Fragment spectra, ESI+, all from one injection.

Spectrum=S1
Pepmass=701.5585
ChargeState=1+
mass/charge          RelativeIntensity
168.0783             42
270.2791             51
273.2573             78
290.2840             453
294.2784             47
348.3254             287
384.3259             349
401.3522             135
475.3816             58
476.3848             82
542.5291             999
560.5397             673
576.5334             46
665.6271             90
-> Tentatively the lipid PE-Cer 37:2;O2 (C39H77N2O6P, [M+H]+). Retention 20.2 min.
Fragment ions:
168.0783 = C5H15NO3P+
270.2791 = C17H36NO+
273.2573 = C20H33+
290.2840 = C20H36N+
294.2784 = C19H36NO+
348.3254 = C23H42NO+
384.3259 = C26H42NO+
476.3848 = C26H55NO4P+
542.5291 = C37H68NO+ (C2H10NO5P lost)
560.5397 = C37H70NO2+ (C2H8NO4P lost)
576.5334 = C37H70NO3+ (C2H8NO3P lost)

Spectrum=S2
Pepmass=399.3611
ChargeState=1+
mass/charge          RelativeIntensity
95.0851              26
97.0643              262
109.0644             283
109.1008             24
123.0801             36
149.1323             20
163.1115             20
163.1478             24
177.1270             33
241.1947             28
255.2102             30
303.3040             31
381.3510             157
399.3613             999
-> Tentatively campest-4-en-3-one, CC(C)C(C)CCC(C)C1CCC2C3CCC4=CC(=O)CCC4(C)C3CCC12C (C28H46O, [M+H]+). Likely class: Steroids and steroid derivatives. Retention 19.3 min.
Ranked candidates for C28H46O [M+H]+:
campest-4-en-3-one, CC(C)C(C)CCC(C)C1CCC2C3CCC4=CC(=O)CCC4(C)C3CCC12C: 0.67
CCC(C)CCCC(C)C1CCC2C3CCC4=CC(=O)CCC4(C)C3CCC12C: 0.03
none of these: 0.30
Fragment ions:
95.0851 = C7H11+
97.0643 = C6H9O+
109.0644 = C7H9O+
109.1008 = C8H13+
123.0801 = C8H11O+
149.1323 = C11H17+
163.1115 = C11H15O+
163.1478 = C12H19+
177.1270 = C12H17O+
241.1947 = C18H25+ (C10H22O lost)
255.2102 = C19H27+ (C9H20O lost)
303.3040 = C22H39+ (C6H8O lost)
381.3510 = C28H45+ (H2O lost)
399.3613 = precursor

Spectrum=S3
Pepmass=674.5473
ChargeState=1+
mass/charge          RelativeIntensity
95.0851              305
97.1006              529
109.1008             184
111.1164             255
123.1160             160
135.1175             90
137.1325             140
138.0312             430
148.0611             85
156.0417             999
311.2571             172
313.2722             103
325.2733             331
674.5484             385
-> Ion C38H77NO6P+, likely [M+H]+ of C38H76NO6P; structure open. Retention 20.2 min.
Fragment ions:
95.0851 = C7H11+
97.1006 = C7H13+
109.1008 = C8H13+
111.1164 = C8H15+
123.1160 = C9H15+
135.1175 = C10H15+
137.1325 = C10H17+
138.0312 = C3H9NO3P+
156.0417 = C3H11NO4P+
311.2571 = C19H35O3+
313.2722 = C19H37O3+
325.2733 = C20H37O3+
674.5484 = precursor

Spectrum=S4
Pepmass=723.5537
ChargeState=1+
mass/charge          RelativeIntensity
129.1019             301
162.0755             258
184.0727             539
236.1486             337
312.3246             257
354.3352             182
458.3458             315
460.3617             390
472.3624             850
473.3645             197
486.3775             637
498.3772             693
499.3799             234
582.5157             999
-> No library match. No formula scored well. Low-mass fragments fit 129.1019 C6H13N2O+. Retention 19.5 min.

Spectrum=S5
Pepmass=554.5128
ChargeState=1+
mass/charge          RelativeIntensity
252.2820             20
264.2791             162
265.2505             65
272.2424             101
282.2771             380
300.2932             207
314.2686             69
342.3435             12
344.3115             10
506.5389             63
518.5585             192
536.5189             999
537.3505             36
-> Best ion formula, uncertain: C34H68NO4+. Some main peaks are unassigned, so the spectrum may be mixed. Retention 19.3 min.

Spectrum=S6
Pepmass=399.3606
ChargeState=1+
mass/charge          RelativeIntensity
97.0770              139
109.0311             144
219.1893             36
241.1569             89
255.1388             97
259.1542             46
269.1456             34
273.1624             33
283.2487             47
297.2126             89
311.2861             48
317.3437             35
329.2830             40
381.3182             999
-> The ion is C28H47O+. This scan alone may not settle the call. Some main peaks are unassigned, so the spectrum may be mixed. Retention 19.5 min.

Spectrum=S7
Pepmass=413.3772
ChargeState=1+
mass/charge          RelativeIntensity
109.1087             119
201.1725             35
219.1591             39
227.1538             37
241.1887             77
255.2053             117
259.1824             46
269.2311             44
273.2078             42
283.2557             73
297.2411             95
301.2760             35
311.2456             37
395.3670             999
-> Best ion formula, uncertain: C29H49O+. Retention 20.2 min.
Ranked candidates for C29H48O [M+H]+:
4,4-dimethyl-8,14-cholestadien-3beta-ol, CC(C)CCCC(C)C1CC=C2C3=C(CCC21C)C1(C)CCC(O)C(C)(C)C1CC3: 0.21
4alpha-Methylfecosterol, C=C(CCC(C)C1CCC2C3=C(CCC21C)C1(C)CCC(O)C(C)C1CC3)C(C)C: 0.08
none of these: 0.71
Fragment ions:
395.3670 = C29H47+ (H2O lost)

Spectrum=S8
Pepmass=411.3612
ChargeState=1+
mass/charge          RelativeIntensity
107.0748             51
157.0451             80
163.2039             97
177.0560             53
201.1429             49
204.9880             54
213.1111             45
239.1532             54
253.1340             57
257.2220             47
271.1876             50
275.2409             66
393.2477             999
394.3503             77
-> Best ion formula, uncertain: C29H47O+. This scan alone may not settle the call. Retention 20.2 min.

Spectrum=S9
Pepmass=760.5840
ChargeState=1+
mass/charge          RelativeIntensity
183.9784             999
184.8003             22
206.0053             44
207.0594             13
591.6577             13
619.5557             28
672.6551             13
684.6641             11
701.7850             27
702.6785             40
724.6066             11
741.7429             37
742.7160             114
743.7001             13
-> Tentatively the lipid PC 34:1 (C42H82NO8P, [M+H]+). This scan alone may not settle the call. Retention 20.2 min.
Fragment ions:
206.0053 = C2H9NO8P+

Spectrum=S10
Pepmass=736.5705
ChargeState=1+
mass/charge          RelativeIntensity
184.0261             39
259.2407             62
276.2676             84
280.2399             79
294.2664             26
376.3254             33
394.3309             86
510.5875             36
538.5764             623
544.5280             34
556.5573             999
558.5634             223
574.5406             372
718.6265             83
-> Ion C43H78NO8+, likely [M+H]+ of C43H77NO8; structure open. Likely class: Sphingolipids. This scan alone may not settle the call. Retention 19.8 min.
Fragment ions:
259.2407 = C19H31+
276.2676 = C19H34N+
394.3309 = C24H44NO3+
556.5573 = C39H72O+•
574.5406 = C34H72NO5+ (C9H6O3 lost)

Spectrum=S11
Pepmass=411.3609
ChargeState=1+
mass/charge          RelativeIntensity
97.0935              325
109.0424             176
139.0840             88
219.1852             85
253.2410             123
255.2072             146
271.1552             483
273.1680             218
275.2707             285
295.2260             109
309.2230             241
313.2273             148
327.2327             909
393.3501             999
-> Ion C29H47O+, likely [M+H]+ of C29H46O; structure open. Some main peaks are unassigned, so the spectrum may be mixed. Retention 19.6 min.

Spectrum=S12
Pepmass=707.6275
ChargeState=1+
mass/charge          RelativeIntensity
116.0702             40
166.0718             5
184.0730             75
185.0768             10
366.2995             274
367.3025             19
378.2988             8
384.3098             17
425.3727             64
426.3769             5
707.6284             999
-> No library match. Formula candidates: C43H83N2O5+ (score 0.69, explains 80%). If C43H83N2O5+: assigned ions: 425.3727 C25H49N2O3+, 384.3098 C22H42NO4+, 366.2995 C22H40NO3+, 116.0702 C5H10NO2+. Retention 19.8 min.

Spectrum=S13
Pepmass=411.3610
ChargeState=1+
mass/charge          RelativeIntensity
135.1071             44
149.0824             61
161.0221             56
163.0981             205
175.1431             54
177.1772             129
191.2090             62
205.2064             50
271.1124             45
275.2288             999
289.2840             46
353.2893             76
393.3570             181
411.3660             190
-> Best ion formula, uncertain: C29H47O+. This scan alone may not settle the call. Some main peaks are unassigned, so the spectrum may be mixed. Retention 19.8 min.

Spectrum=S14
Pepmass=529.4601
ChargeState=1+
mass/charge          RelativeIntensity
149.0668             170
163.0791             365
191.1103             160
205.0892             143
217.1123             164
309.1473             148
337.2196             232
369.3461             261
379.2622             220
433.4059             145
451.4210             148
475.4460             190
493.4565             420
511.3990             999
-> The ion is C35H61O3+. This scan alone may not settle the call. Some main peaks are unassigned, so the spectrum may be mixed. Retention 19.8 min.

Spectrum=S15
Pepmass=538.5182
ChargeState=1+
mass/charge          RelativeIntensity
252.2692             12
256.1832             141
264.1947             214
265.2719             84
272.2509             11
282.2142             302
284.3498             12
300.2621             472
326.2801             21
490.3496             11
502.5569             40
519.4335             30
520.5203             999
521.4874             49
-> The ion is C34H68NO3+. This scan alone may not settle the call. Some main peaks are unassigned, so the spectrum may be mixed. Retention 20.1 min.

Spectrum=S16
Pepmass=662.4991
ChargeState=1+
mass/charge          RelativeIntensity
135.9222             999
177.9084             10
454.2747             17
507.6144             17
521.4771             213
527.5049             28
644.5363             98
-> Reads as inorganic or metal-containing ion. This scan alone may not settle the call. Retention 19.8 min.

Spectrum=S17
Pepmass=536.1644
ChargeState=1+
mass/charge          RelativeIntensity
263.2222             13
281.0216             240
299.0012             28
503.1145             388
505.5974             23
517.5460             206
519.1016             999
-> Reads as siloxane background ion. This scan alone may not settle the call. Retention 19.3 min.

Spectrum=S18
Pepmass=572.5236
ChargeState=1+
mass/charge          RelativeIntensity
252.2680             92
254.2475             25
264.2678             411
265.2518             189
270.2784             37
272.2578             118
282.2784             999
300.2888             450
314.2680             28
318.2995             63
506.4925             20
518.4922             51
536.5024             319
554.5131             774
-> Tentatively the lipid Cer 34:0;O4 (C34H69NO5, [M+H]+). Retention 19.4 min.
Fragment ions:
252.2680 = C17H34N+
264.2678 = C18H34N+
265.2518 = C18H33O+
272.2578 = C16H34NO2+
282.2784 = C18H36NO+
300.2888 = C18H38NO2+
318.2995 = C18H40NO3+
518.4922 = C34H64NO2+ (3 H2O lost)
536.5024 = C34H66NO3+ (2 H2O lost)
554.5131 = C34H68NO4+ (H2O lost)

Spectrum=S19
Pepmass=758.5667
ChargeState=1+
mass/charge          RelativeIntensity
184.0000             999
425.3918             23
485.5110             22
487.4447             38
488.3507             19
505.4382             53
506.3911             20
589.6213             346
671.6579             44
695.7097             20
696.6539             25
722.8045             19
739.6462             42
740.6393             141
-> Tentatively the lipid PC 34:2 (C42H80NO8P, [M+H]+). Retention 19.9 min.
Fragment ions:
184.0000 = C3H7NO6P+
505.4382 = C29H62O4P+

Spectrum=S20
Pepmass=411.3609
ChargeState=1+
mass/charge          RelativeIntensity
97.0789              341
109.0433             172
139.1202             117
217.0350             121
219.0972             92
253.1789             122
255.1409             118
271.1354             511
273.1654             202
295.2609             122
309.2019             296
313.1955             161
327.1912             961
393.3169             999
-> The ion is C29H47O+. This scan alone may not settle the call. Some main peaks are unassigned, so the spectrum may be mixed. Retention 19.5 min.

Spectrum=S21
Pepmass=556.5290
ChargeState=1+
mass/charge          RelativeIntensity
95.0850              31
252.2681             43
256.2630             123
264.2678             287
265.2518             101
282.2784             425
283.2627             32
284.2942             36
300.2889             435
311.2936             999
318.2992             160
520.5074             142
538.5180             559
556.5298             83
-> Ion C34H70NO4+, likely [M+H]+ of C34H69NO4; structure open. Retention 20.2 min.
Fragment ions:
252.2681 = C17H34N+
256.2630 = C16H34NO+
264.2678 = C18H34N+
265.2518 = C18H33O+
282.2784 = C18H36NO+
300.2889 = C18H38NO2+
311.2936 = C20H39O2+
318.2992 = C18H40NO3+
520.5074 = C34H66NO2+ (2 H2O lost)
538.5180 = C34H68NO3+ (H2O lost)
556.5298 = precursor

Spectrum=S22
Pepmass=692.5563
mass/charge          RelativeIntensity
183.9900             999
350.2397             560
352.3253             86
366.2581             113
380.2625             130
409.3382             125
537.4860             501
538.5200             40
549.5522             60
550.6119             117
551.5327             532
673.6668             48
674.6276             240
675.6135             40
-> Best ion formula, uncertain: C38H79NO7P+. Retention 19.4 min.

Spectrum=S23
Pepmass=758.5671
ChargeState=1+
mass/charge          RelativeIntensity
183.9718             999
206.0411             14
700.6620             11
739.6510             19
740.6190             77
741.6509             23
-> Best ion formula, uncertain: C42H81NO8P+. This scan alone may not settle the call. Some main peaks are unassigned, so the spectrum may be mixed. Retention 19.6 min.

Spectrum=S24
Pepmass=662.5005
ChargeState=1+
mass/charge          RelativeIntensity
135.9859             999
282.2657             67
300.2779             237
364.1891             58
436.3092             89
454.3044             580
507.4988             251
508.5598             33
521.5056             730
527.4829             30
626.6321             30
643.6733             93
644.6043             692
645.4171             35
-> Reads as inorganic or metal-containing ion. This scan alone may not settle the call. Retention 19.6 min.

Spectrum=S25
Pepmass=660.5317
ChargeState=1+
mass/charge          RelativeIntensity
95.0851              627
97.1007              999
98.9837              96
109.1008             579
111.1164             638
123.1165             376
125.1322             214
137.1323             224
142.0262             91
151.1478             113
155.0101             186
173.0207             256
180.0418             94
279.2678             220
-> Best ion formula, uncertain: C37H75NO6P+. Likely class: Glycerophospholipids. Retention 20.2 min.
Fragment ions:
95.0851 = C7H11+
97.1007 = C7H13+
98.9837 = H4O4P+
109.1008 = C8H13+
111.1164 = C8H15+
123.1165 = C9H15+
125.1322 = C9H17+
137.1323 = C10H17+
142.0262 = C2H9NO4P+
151.1478 = C11H19+
155.0101 = C3H8O5P+
173.0207 = C3H10O6P+
180.0418 = C5H11NO4P+
279.2678 = C19H35O+

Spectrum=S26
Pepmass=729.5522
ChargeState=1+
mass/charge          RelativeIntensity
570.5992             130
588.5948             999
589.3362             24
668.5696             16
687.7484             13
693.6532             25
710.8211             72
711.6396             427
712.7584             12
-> Tentatively the lipid PE-Cer 38:3;O3 (C40H77N2O7P, [M+H]+). This scan alone may not settle the call. Retention 20.1 min.

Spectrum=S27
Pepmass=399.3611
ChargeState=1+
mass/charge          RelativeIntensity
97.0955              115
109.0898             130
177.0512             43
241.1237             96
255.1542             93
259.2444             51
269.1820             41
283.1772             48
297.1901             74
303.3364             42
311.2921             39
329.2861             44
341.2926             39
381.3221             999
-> The ion is C28H47O+. This scan alone may not settle the call. Some main peaks are unassigned, so the spectrum may be mixed. Retention 19.3 min.

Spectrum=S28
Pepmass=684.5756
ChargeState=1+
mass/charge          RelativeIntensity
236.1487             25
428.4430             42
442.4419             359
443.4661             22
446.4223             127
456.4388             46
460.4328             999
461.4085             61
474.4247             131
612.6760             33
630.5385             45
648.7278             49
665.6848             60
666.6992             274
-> Ion C40H78NO7+, likely [M+H]+ of C40H77NO7; structure open. Likely class: Glycerolipids. This scan alone may not settle the call. Retention 19.7 min.
Fragment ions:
428.4430 = C27H58NO2+
456.4388 = C28H58NO3+
460.4328 = C27H58NO4+

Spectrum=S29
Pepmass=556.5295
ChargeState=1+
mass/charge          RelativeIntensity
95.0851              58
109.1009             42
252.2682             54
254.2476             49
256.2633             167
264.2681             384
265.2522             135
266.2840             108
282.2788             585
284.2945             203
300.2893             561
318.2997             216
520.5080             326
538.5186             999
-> Probably Cer 34:0;O3, C34H69NO4, as [M+H]+. Retention 20.0 min.
Fragment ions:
95.0851 = C7H11+
109.1009 = C8H13+
252.2682 = C17H34N+
254.2476 = C16H32NO+
256.2633 = C16H34NO+
264.2681 = C18H34N+
265.2522 = C18H33O+
266.2840 = C18H36N+
282.2788 = C18H36NO+
284.2945 = C18H38NO+
300.2893 = C18H38NO2+
318.2997 = C18H40NO3+
520.5080 = C34H66NO2+ (2 H2O lost)
538.5186 = C34H68NO3+ (H2O lost)

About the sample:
Source given for the study: soil microbial community
Instrument: LTQ Orbitrap Velos Pro
This injection: treatment: rewetting with water to 19% gravimetric water; time: 10 min after wet-up; material: arid grassland soil; method: LC-MS/MS positive mode, reversed-phase lipidomics
Study: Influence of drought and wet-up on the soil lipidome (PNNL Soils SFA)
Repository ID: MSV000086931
